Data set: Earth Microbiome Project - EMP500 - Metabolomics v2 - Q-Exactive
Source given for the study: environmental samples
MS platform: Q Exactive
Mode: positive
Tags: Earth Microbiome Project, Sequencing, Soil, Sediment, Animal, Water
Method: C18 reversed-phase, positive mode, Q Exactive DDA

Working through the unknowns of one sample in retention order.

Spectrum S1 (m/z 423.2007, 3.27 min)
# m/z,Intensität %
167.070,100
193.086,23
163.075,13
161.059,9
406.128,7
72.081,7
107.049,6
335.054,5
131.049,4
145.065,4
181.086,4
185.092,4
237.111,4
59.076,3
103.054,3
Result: [M+H]+ of C22H30O8; best candidate, uncertain: 5,5'-Dimethoxysecoisolariciresinol, COc1cc(CC(CO)C(CO)Cc2cc(OC)c(O)c(OC)c2)cc(OC)c1O. Confidence 0.53.
Structure candidates for C22H30O8 [M+H]+, most likely first: 5,5'-Dimethoxysecoisolariciresinol, COc1cc(CC(CO)C(CO)Cc2cc(OC)c(O)c(OC)c2)cc(OC)c1O, p=0.53 | COc1cc(CC(O)C(O)CC(O)CCc2cc(OC)c(O)c(OC)c2)ccc1O, p=0.04 | not listed, p=0.43
Peaks: m/z 193.086 C11H13O3+ | m/z 167.070 C9H11O3+ | m/z 163.075 C10H11O2+ | m/z 161.059 C10H9O2+ | m/z 145.065 C10H9O+ | m/z 131.049 C9H7O+ | m/z 107.049 C7H7O+

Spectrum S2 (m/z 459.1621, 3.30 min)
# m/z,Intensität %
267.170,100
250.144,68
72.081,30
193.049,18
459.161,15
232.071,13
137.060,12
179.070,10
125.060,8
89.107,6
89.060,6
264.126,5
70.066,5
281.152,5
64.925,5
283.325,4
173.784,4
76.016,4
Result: Ion formula C22H28NaO9+; adduct and structure open. A better scan would help confirm this.

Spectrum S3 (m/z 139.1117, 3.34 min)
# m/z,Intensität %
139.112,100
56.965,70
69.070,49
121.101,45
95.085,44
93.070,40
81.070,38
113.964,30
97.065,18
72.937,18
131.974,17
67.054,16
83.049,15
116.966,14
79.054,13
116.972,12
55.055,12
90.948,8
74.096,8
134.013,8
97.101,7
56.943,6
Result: Ion formula C9H15O+; adduct and structure open. Confidence 1.00.
Structure candidates, most likely first: Trans,cis-2,6-Nonadienal, CCC=CCCC=CC=O as [M+H]+, p=0.10 | 4-Hydroxynonenal, CCCCCC(O)C=CC=O as [M+H-H2O]+, p=0.05 | 2-prop-2-enylcyclohexan-1-one, C=CCC1CCCCC1=O as [M+H]+, p=0.03 | not listed, p=0.82
Peaks: m/z 139.112 C9H15O+ precursor | m/z 121.101 C9H13+ | m/z 97.101 C7H13+ | m/z 97.065 C6H9O+ | m/z 95.085 C7H11+ | m/z 93.070 C7H9+ | m/z 83.049 C5H7O+ | m/z 81.070 C6H9+ | m/z 79.054 C6H7+ | m/z 69.070 C5H9+ | m/z 67.054 C5H7+ | m/z 55.055 C4H7+

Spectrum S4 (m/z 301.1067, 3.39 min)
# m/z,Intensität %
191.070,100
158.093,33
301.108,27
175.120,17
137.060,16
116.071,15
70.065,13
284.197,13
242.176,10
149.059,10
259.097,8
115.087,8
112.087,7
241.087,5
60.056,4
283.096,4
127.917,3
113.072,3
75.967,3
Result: Low-mass fragments fit 158.093 C6H12N3O2+, 137.060 C8H9O2+, 116.071 C5H10NO2+, 115.087 C5H11N2O+, 112.087 C5H10N3+, 70.065 C4H8N+.

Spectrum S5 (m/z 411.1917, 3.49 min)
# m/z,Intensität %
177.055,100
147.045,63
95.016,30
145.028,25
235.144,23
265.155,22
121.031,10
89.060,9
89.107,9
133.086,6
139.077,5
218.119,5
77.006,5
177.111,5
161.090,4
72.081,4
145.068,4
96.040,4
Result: [M+H]+ of C23H26N2O5; best candidate, uncertain: COc1cc(C=CC(=O)NCCCCNC(=O)C=Cc2ccc(O)cc2)ccc1O. Class: Cinnamic acids and derivatives. Confidence 0.70.
Structure candidates for C23H26N2O5 [M+H]+, most likely first: COc1cc(C=CC(=O)NCCCCNC(=O)C=Cc2ccc(O)cc2)ccc1O, p=0.70 | Coumaroyl feruloylputrescine, COc1cc(C=CC(=O)N(CCCCN)C(=O)C=Cc2ccc(O)cc2)ccc1O, p=0.04 | not listed, p=0.26
Peaks: m/z 265.155 C14H21N2O3+ | m/z 235.144 C13H19N2O2+ | m/z 177.055 C10H9O3+ | m/z 145.028 C9H5O2+ | m/z 89.107 C4H13N2+

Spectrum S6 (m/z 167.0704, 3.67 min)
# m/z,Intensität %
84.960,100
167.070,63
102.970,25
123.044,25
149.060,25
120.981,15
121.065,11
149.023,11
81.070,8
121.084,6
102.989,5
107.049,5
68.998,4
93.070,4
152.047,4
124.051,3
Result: Ion formula C9H11O3+; adduct and structure open. A better scan would help confirm this. Much of the strong signal is not assigned to this ion.

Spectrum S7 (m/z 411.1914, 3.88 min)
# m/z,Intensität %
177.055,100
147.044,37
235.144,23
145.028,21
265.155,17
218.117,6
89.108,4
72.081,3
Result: Likely COc1cc(C=CC(=O)NCCCCNC(=O)C=Cc2ccc(O)cc2)ccc1O (C23H26N2O5, [M+H]+). Class: Cinnamic acids and derivatives. Confidence 0.73.
Structure candidates for C23H26N2O5 [M+H]+, most likely first: COc1cc(C=CC(=O)NCCCCNC(=O)C=Cc2ccc(O)cc2)ccc1O, p=0.73 | Coumaroyl feruloylputrescine, COc1cc(C=CC(=O)N(CCCCN)C(=O)C=Cc2ccc(O)cc2)ccc1O, p=0.04 | not listed, p=0.23
Peaks: m/z 265.155 C14H21N2O3+ | m/z 235.144 C13H19N2O2+ (*NCCCCNC(=O)C=Cc1ccc(O)cc1) | m/z 218.117 C13H16NO2+ (*CCCCNC(=O)C=Cc1ccc(O)cc1) | m/z 177.055 C10H9O3+ feruloyl acylium | m/z 147.044 C9H7O2+ coumaroyl acylium | m/z 145.028 C9H5O2+

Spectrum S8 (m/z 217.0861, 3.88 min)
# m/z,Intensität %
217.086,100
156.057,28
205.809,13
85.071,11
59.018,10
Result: Ion formula probably C13H13O3+.

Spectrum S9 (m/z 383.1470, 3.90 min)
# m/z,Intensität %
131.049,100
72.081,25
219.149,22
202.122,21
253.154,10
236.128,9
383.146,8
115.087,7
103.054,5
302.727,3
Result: [M+Na]+ of C20H24O6; best candidate, uncertain: Triptolide, CC(C)C12OC1C1OC13C1(C)CCC4=C(COC4=O)C1CC1OC13C2O. A better scan would help confirm this. Confidence 0.67.
Structure candidates for C20H24O6 [M+Na]+, most likely first: Triptolide, CC(C)C12OC1C1OC13C1(C)CCC4=C(COC4=O)C1CC1OC13C2O, p=0.67 | CC(C)C12CC3(O1)OC31C3(C)CCC4=C(COC4=O)C3CC3OC31C2O, p=0.04 | not listed, p=0.29
Peaks: m/z 383.146 C20H24NaO6+ precursor | m/z 131.049 C9H7O+ | m/z 103.054 C8H7+

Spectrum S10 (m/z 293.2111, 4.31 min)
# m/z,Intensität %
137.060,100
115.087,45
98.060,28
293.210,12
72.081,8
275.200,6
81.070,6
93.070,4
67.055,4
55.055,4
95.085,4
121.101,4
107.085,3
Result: Ion formula C18H29O3+; adduct and structure open. A better scan would help confirm this. Confidence 0.97.
Peaks: m/z 293.210 C18H29O3+ precursor | m/z 275.200 C18H27O2+ | m/z 137.060 C8H9O2+ | m/z 95.085 C7H11+ | m/z 93.070 C7H9+ | m/z 81.070 C6H9+ | m/z 67.055 C5H7+ | m/z 55.055 C4H7+

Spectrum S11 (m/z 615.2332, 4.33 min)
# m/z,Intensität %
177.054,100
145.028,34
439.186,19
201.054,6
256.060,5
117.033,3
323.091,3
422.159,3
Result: Ion C34H35N2O9+, likely [M+H]+ of C34H34N2O9; structure open. Confidence 0.70.
Peaks: m/z 439.186 C24H27N2O6+ | m/z 256.060 C14H10NO4+ | m/z 201.054 C12H9O3+ | m/z 177.054 C10H9O3+ | m/z 145.028 C9H5O2+

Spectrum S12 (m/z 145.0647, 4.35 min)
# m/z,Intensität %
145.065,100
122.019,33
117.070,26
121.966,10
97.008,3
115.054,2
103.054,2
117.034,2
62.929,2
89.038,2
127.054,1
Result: Ion formula C10H9O+; adduct and structure open. A better scan would help confirm this.

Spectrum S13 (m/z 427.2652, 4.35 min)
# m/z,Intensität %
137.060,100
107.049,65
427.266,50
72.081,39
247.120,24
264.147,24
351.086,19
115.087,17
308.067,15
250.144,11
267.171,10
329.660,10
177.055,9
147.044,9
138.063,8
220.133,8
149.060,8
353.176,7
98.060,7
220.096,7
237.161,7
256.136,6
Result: Low-mass fragments fit 137.060 C8H9O2+, 115.087 C5H11N2O+, 107.049 C7H7O+, 98.060 C5H8NO+, 72.081 C4H10N+.

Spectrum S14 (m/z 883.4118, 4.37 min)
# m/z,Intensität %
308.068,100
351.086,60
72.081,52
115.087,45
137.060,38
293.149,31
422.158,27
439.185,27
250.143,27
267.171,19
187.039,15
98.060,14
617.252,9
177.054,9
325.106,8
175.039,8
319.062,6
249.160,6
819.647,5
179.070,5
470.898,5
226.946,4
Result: Low-mass fragments fit 137.060 C8H9O2+, 115.087 C5H11N2O+, 98.060 C5H8NO+, 72.081 C4H10N+.

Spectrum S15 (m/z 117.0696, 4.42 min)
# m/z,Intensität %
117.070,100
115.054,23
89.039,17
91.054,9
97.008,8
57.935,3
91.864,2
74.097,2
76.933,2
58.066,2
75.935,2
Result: Ion formula C9H9+; adduct and structure open. A better scan would help confirm this.

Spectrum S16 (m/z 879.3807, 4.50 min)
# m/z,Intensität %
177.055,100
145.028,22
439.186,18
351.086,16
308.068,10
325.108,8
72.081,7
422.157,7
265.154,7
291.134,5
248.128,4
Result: Ion formula probably C48H55N4O12+. Confidence 0.89.
Peaks: m/z 439.186 C24H27N2O6+ | m/z 351.086 C20H15O6+ | m/z 291.134 C15H19N2O4+ | m/z 265.154 C14H21N2O3+ | m/z 177.055 C10H9O3+ | m/z 145.028 C9H5O2+ | m/z 72.081 C4H10N+

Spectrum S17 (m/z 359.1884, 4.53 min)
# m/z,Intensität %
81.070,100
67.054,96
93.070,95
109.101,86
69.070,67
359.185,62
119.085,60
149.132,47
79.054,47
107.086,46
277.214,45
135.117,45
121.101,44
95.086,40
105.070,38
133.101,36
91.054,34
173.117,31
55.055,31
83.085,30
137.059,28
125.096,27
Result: Low-mass fragments fit 173.117 C9H17O3+, 149.132 C11H17+, 135.117 C10H15+, 133.101 C10H13+, 125.096 C8H13O+, 121.101 C9H13+, 119.085 C9H11+, 109.101 C8H13+, 107.086 C8H11+, 105.070 C8H9+, 95.086 C7H11+, 93.070 C7H9+, 91.054 C7H7+, 83.085 C6H11+, 81.070 C6H9+, 79.054 C6H7+, 69.070 C5H9+, 67.054 C5H7+. Often a marker: 91.054 (benzyl or tropylium); isomers are possible. Tentative formulas, best first: C18H31O5S+, score 0.24.

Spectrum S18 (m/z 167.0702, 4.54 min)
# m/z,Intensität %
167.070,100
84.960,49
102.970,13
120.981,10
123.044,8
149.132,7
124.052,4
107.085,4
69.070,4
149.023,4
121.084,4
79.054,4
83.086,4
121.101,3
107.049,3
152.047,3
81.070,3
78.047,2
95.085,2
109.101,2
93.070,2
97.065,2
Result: Ion formula C9H11O3+; adduct and structure open. A better scan would help confirm this.

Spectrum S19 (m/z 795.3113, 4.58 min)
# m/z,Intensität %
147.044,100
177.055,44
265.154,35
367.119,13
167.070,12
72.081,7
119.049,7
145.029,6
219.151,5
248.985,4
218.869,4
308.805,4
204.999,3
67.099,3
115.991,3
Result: Ion formula probably C44H47N2O12+. Confidence 0.70.
Peaks: m/z 265.154 C14H21N2O3+ | m/z 177.055 C10H9O3+ | m/z 167.070 C9H11O3+ | m/z 147.044 C9H7O2+ | m/z 145.029 C9H5O2+ | m/z 119.049 C8H7O+ | m/z 72.081 C4H10N+

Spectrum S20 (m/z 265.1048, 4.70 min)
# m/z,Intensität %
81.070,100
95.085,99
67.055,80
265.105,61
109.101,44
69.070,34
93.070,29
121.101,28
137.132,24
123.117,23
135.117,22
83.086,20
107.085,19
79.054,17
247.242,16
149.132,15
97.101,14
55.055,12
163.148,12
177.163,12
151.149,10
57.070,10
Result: Ion C12H18NaO5+, likely [M+Na]+ of C12H18O5; structure open. A better scan would help confirm this. Confidence 0.72.
Peaks: m/z 265.105 C12H18NaO5+ precursor | m/z 137.132 C10H17+ | m/z 135.117 C10H15+ | m/z 123.117 C9H15+ | m/z 121.101 C9H13+ | m/z 109.101 C8H13+ | m/z 107.085 C8H11+ | m/z 97.101 C7H13+ | m/z 95.085 C7H11+ | m/z 93.070 C7H9+ | m/z 83.086 C6H11+ | m/z 81.070 C6H9+ | m/z 79.054 C6H7+ | m/z 69.070 C5H9+ | m/z 67.055 C5H7+ | m/z 57.070 C4H9+ | m/z 55.055 C4H7+

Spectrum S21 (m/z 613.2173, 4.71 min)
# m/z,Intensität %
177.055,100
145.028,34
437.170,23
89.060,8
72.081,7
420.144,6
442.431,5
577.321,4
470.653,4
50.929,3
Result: Ion formula probably C34H33N2O9+. Confidence 0.63.
Peaks: m/z 437.170 C24H25N2O6+ | m/z 420.144 C24H22NO6+ | m/z 177.055 C10H9O3+ | m/z 145.028 C9H5O2+ | m/z 72.081 C4H10N+

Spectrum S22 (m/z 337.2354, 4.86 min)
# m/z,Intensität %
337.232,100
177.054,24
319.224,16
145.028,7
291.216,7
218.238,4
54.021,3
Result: Neutral losses: H2O to 319.224. Tentative formulas, best first: C18H34NaO4+, score 0.15.
